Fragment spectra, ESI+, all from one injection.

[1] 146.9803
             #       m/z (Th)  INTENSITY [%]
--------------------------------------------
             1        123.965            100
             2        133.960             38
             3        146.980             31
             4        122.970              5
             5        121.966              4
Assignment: Likely inorganic or metal-containing ion. RT = 10.3 min

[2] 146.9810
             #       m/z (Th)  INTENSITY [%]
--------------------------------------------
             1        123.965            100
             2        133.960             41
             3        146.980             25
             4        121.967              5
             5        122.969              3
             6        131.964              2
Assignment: Likely inorganic or metal-containing ion. RT = 10.4 min

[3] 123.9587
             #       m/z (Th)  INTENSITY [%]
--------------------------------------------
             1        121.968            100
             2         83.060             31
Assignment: Likely inorganic or metal-containing ion. This scan alone may not settle the call. RT = 10.3 min

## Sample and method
Organism: Homo sapiens
Instrument: maXis impact HD
Material: stool (fecal swab)
Method: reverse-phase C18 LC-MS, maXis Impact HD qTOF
Extract: 90% ethanol-water
Project: American Gut Phase 1 - Metabolomics
